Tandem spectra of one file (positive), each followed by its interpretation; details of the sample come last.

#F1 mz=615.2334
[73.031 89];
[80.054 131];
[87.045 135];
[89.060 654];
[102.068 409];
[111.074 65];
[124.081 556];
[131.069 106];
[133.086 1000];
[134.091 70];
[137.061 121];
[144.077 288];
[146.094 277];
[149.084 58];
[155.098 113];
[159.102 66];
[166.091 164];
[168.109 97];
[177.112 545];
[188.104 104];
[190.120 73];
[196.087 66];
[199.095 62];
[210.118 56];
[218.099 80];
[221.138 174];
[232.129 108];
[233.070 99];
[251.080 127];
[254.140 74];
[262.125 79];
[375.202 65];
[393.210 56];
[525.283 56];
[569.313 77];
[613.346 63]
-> Fragments with one fitting formula: 159.102 C8H15O3+, 89.060 C4H9O2+, 87.045 C4H7O2+. RT = 299 s

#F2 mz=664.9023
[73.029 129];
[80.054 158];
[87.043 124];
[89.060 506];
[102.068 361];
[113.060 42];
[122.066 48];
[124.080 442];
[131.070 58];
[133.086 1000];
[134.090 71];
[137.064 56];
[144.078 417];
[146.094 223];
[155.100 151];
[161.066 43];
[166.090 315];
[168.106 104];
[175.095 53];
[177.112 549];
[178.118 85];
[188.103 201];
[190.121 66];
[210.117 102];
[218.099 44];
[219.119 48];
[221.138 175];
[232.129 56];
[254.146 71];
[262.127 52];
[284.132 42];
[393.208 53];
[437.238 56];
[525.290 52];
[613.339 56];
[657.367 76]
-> Fragments with one fitting formula: 89.060 C4H9O2+, 87.043 C4H7O2+, 73.029 C3H5O2+. RT = 299 s

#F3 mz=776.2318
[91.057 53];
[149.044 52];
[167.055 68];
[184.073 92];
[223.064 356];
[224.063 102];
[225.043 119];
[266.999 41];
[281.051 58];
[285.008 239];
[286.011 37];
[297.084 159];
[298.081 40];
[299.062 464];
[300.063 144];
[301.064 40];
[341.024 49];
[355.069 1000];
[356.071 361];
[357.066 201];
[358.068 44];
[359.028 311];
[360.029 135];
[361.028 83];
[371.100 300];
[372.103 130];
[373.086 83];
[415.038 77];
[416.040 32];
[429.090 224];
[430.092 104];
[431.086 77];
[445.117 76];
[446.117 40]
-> Likely siloxane background ion. Estimated probability 0.95. RT = 590 s

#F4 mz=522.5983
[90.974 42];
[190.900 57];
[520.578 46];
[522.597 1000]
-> Tentative composition C36H76N+. RT = 653 s

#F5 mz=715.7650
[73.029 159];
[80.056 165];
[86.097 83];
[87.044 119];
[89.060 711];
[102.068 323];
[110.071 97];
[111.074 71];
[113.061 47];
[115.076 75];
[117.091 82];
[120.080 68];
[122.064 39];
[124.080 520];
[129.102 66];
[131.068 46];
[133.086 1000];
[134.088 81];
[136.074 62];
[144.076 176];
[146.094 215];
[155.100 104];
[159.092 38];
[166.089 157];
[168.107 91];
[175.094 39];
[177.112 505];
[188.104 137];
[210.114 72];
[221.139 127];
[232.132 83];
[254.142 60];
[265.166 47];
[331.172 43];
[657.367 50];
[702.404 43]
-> Fragments with one fitting formula: 120.080 C8H10N+, 117.091 C6H13O2+, 115.076 C6H11O2+, 110.071 C5H8N3+, 89.060 C4H9O2+, 87.044 C4H7O2+, 86.097 C5H12N+. RT = 298 s

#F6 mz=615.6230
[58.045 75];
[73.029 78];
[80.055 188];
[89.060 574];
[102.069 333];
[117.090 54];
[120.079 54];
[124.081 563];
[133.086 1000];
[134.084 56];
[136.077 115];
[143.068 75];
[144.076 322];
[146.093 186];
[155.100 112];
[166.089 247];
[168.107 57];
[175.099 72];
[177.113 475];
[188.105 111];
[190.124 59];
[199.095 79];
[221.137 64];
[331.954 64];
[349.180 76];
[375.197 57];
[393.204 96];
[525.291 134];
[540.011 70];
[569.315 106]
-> Fragments with one fitting formula: 89.060 C4H9O2+, 73.029 C3H5O2+. RT = 276 s

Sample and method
Mass spectrometer: impact
Run type: pooled QC
Repository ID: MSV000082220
